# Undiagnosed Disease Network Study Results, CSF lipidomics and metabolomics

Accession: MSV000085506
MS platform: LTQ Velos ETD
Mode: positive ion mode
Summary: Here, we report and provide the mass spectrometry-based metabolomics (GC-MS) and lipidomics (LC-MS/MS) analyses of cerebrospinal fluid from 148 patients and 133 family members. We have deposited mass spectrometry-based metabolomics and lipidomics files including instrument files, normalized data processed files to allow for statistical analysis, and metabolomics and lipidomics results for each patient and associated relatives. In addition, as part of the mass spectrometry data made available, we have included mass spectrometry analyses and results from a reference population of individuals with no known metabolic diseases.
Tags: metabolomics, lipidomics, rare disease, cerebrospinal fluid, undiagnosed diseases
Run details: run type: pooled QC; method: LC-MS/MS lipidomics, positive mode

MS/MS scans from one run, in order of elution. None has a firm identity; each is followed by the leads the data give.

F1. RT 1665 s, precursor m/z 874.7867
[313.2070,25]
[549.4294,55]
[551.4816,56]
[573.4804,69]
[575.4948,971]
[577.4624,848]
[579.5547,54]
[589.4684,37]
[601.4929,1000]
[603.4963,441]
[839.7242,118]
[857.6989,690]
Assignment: Ion formula probably C55H104NO6+. Much of the strong signal is not assigned to this ion.

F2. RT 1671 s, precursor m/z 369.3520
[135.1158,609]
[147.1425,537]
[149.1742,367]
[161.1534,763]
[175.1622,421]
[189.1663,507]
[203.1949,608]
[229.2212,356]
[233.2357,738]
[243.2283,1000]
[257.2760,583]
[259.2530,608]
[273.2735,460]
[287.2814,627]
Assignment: Composition C27H45+; not identified further. This scan alone may not settle the call. Much of the strong signal is not assigned to this ion.

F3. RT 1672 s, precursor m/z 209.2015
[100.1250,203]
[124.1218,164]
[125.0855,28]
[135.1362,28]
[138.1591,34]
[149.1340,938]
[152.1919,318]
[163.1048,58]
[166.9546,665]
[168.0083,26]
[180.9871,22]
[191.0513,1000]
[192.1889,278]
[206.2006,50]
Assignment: Composition C13H25N2+; not identified further. This scan alone may not settle the call. Much of the strong signal is not assigned to this ion.

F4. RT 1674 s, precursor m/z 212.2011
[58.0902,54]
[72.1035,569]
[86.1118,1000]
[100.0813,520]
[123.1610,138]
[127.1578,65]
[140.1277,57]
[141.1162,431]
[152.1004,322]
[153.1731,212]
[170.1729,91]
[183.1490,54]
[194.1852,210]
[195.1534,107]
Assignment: Ion formula probably C13H26NO+. Much of the strong signal is not assigned to this ion.

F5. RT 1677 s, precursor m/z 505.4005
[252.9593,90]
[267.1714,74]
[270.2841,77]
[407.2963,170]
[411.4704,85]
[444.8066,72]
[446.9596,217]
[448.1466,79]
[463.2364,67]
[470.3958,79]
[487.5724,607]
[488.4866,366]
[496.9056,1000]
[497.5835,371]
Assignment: Ion formula probably C30H53N2O4+. This scan alone may not settle the call. Much of the strong signal is not assigned to this ion.

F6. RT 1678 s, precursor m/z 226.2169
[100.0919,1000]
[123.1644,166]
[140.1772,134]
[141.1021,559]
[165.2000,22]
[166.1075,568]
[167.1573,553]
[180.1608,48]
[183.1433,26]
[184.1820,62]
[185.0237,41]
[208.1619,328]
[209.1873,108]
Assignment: Ion formula probably C14H28NO+. This scan alone may not settle the call. Much of the strong signal is not assigned to this ion.

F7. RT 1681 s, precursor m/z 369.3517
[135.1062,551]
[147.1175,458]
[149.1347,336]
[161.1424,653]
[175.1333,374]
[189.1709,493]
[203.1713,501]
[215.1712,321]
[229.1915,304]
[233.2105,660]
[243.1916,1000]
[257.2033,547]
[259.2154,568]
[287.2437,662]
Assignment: Small ions: 147.1175 C11H15+. Formula: undetermined. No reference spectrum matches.

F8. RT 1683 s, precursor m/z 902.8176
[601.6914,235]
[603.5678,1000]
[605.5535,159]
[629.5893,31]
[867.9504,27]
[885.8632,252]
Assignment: Ion formula probably C57H108NO6+.

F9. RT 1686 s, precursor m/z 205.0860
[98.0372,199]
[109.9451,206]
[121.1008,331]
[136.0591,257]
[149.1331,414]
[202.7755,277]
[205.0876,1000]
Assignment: Ion formula probably C12H13O3+. This scan alone may not settle the call.

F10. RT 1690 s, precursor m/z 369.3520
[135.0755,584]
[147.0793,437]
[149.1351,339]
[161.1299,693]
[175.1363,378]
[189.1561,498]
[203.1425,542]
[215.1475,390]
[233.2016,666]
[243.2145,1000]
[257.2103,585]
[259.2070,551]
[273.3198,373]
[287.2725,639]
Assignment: Ion formula probably C27H45+. This scan alone may not settle the call. Much of the strong signal is not assigned to this ion.

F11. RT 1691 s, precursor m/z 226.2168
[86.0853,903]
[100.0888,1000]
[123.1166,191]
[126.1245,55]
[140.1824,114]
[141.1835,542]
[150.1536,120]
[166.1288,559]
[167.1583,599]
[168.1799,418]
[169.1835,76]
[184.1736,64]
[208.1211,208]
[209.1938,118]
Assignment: Ion formula probably C14H28NO+. Much of the strong signal is not assigned to this ion.

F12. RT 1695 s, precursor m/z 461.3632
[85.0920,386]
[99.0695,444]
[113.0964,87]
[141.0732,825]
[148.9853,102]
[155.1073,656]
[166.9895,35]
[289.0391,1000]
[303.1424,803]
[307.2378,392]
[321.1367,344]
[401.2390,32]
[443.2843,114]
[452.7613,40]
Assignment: Small ions: 155.1073 C9H15O2+, 113.0964 C7H13O+. Formula: undetermined. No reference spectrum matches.

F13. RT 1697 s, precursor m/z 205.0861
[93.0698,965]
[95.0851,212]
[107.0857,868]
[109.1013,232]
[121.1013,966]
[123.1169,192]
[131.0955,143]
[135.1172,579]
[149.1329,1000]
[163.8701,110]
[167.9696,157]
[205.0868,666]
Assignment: Main product ions: 121.1013 C9H13+, 93.0698 C7H9+. Composition C12H13O3+; not identified further. (p = 0.97)

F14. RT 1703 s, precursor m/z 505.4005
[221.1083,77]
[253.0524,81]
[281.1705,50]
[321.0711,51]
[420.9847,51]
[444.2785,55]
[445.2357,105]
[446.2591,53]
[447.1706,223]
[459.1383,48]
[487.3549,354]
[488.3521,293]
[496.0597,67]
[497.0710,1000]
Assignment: Ion formula probably C30H53N2O4+. This scan alone may not settle the call. Much of the strong signal is not assigned to this ion.

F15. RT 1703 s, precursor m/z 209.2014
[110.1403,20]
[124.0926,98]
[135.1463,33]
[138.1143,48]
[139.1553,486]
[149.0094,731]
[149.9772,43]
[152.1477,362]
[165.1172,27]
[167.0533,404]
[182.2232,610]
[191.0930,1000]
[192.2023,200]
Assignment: Composition C13H25N2+; not identified further. This scan alone may not settle the call. Much of the strong signal is not assigned to this ion.

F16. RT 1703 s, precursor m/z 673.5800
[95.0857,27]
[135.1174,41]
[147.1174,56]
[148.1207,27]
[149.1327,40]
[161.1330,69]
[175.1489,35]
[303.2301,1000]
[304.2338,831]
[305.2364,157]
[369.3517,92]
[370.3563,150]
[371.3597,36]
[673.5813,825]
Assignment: Tentatively the lipid CE 18:2 (C45H76O2, [M+Na]+). The selected precursor is its M+2 isotope peak. (p = 0.60)

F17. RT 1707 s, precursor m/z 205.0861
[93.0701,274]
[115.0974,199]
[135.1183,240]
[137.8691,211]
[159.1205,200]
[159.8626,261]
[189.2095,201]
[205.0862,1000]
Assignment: Ion formula probably C12H13O3+.

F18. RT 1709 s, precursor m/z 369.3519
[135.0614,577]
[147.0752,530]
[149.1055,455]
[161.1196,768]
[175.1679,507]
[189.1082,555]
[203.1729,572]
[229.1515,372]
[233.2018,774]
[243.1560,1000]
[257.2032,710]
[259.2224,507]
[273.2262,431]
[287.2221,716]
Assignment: Composition C27H45+; not identified further. This scan alone may not settle the call. Much of the strong signal is not assigned to this ion.

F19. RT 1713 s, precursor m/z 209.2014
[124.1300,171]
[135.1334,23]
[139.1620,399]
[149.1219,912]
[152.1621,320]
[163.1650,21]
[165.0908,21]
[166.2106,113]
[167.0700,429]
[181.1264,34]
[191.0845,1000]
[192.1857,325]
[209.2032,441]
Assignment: Composition C13H25N2+; not identified further. This scan alone may not settle the call. Much of the strong signal is not assigned to this ion.

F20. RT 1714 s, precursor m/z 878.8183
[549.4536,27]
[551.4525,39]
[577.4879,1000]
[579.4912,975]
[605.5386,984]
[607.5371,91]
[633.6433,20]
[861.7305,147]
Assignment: Ion formula probably C55H108NO6+.

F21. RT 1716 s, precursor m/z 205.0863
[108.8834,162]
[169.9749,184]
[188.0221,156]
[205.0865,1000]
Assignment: Ion formula probably C12H13O3+.

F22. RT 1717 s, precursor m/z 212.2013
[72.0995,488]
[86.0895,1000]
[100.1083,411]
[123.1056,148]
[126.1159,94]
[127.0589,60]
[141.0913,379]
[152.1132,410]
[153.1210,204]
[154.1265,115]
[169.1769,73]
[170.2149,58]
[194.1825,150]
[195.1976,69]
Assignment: Ion formula probably C13H26NO+. Much of the strong signal is not assigned to this ion.

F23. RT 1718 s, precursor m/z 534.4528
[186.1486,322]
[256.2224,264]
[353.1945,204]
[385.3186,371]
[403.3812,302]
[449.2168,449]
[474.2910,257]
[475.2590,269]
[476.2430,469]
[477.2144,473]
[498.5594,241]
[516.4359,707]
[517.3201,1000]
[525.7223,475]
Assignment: Ion formula probably C33H60NO4+.

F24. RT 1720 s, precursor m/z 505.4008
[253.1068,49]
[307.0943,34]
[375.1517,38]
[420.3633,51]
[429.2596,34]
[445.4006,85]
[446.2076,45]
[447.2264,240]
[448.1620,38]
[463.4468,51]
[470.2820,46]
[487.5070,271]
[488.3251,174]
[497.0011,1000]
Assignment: Ion formula probably C30H53N2O4+. This scan alone may not settle the call. Much of the strong signal is not assigned to this ion.

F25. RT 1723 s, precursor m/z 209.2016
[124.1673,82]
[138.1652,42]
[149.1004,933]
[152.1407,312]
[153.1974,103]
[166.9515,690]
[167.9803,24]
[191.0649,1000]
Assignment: Composition C13H25N2+; not identified further. This scan alone may not settle the call. Much of the strong signal is not assigned to this ion.

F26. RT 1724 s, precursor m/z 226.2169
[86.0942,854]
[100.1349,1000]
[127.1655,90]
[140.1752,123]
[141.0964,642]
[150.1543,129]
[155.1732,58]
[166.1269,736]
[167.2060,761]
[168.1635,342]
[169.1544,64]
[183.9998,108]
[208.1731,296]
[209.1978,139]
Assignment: Ion formula probably C14H28NO+. This scan alone may not settle the call. Much of the strong signal is not assigned to this ion.

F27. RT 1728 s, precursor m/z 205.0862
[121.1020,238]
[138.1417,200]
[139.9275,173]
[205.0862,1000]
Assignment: Ion formula probably C12H13O3+.

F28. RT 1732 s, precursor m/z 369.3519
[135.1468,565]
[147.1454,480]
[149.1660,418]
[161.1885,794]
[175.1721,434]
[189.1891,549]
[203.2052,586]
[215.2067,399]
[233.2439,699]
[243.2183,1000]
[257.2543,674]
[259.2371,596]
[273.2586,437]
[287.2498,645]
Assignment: Ion formula probably C27H45+. This scan alone may not settle the call. Much of the strong signal is not assigned to this ion.

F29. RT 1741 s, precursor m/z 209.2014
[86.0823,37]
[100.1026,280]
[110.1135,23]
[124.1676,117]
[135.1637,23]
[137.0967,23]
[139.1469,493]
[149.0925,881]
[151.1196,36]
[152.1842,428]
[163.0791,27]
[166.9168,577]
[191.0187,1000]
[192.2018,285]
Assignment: Composition C13H25N2+; not identified further. This scan alone may not settle the call. Much of the strong signal is not assigned to this ion.
